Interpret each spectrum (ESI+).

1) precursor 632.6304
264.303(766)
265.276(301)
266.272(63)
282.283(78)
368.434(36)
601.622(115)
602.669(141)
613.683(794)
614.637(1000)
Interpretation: The ion is C42H82NO2+. This scan alone may not settle the call. Some main peaks are unassigned, so the spectrum may be mixed. Retention 24.4 min.

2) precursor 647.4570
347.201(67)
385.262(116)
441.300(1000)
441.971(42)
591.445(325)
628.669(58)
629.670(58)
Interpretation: The ion is C42H64O3P+. This scan alone may not settle the call. Retention 24.7 min.

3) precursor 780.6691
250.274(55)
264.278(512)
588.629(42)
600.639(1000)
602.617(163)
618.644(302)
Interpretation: Ion formula probably C47H90NO7+. This scan alone may not settle the call. Retention 23.9 min.

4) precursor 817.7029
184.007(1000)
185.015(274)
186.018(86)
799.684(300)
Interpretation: Ion formula probably C47H96N2O6P+. What was isolated is the M+2 isotope of that ion. Retention 24.2 min.

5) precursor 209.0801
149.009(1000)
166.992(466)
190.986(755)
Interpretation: Ion formula probably C11H13O4+. This scan alone may not settle the call. Some main peaks are unassigned, so the spectrum may be mixed. Retention 24.8 min.

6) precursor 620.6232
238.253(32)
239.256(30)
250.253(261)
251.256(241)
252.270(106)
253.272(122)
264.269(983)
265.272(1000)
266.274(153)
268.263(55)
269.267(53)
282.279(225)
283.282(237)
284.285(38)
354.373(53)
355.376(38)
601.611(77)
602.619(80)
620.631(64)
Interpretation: The ion is C41H80NO2+. What was isolated is the M+2 isotope of that ion. Retention 24.9 min.

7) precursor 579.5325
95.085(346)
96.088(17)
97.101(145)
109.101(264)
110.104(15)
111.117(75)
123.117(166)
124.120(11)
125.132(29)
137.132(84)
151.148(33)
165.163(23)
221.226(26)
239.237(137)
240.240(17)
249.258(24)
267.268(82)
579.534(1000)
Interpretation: Ion formula probably C37H71O4+. Retention 24.1 min.
Assigned peaks: 579.534 C37H71O4+ precursor | 267.268 C18H35O+ | 249.258 C18H33+ | 239.237 C16H31O+ | 221.226 C16H29+ | 165.163 C12H21+ | 151.148 C11H19+ | 137.132 C10H17+ | 125.132 C9H17+ | 123.117 C9H15+ | 111.117 C8H15+ | 109.101 C8H13+ | 97.101 C7H13+ | 95.085 C7H11+

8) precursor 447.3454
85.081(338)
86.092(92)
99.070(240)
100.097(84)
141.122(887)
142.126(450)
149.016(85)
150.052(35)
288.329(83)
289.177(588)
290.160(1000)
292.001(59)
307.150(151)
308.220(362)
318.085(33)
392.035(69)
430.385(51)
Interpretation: Ion formula probably C28H47O4+. This scan alone may not settle the call. Some main peaks are unassigned, so the spectrum may be mixed. Retention 25.1 min.

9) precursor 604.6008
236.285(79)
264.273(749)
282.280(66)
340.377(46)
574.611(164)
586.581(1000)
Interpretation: Ion formula probably C40H78NO2+. Some main peaks are unassigned, so the spectrum may be mixed. Retention 24.4 min.

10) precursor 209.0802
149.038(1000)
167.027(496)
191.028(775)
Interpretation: Reads as siloxane background ion. This scan alone may not settle the call. (p = 0.93). Retention 24.1 min.

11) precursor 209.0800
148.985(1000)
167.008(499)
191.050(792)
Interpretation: Ion formula probably C11H13O4+. Some main peaks are unassigned, so the spectrum may be mixed. Retention 24.6 min.

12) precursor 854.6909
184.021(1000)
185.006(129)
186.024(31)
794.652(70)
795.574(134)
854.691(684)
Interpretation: Ion formula probably C50H95NO7P+. What was isolated is the M+2 isotope of that ion. Retention 23.9 min.

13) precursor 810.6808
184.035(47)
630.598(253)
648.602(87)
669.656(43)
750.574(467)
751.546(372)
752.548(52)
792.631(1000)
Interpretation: Ion formula probably C48H92NO8+. This scan alone may not settle the call. Some main peaks are unassigned, so the spectrum may be mixed. Retention 23.6 min.

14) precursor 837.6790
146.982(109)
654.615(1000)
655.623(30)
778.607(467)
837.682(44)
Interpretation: Likely the lipid SM 42:1;O2 (C47H95N2O6P, [M+Na]+). (p = 0.83). Retention 24.0 min.
Assigned peaks: 837.682 C47H95N2NaO6P+ precursor | 778.607 C44H86NNaO6P+ (loss of C3H9N) | 146.982 C2H5NaO4P+

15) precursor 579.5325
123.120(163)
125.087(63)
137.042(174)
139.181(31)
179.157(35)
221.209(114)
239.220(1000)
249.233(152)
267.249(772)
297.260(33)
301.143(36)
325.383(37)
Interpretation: The ion is C37H71O4+. This scan alone may not settle the call. Retention 24.1 min.

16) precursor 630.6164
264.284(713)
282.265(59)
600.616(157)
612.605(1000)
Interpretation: A weak lead: Cer 42:2;O2, C42H81NO3, [M+H-H2O]+. This scan alone may not settle the call. (p = 0.67). Retention 24.3 min.
Assigned peaks: 612.605 C42H78NO+ (loss of H2O)

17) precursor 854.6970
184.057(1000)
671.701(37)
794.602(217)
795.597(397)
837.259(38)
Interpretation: Ion formula probably C50H97NO7P+. This scan alone may not settle the call. Retention 24.1 min.

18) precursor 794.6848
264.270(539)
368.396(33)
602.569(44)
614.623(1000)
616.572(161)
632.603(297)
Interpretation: Ion C48H92NO7+, likely [M+H-H2O]+ of C48H93NO8; structure open. Likely class: Sphingolipids. This scan alone may not settle the call. (p = 0.92). Retention 24.3 min.
Assigned peaks: 614.623 C42H80NO+ | 602.569 C36H76NO5+

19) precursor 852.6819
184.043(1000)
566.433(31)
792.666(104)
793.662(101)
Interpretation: Ion formula probably C50H95NO7P+. This scan alone may not settle the call. (p = 0.79). Retention 23.8 min.

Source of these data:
Species: Homo sapiens
Instrument: LTQ Velos ETD
Method: LC-MS/MS lipidomics positive mode
Material: blood plasma
Clinical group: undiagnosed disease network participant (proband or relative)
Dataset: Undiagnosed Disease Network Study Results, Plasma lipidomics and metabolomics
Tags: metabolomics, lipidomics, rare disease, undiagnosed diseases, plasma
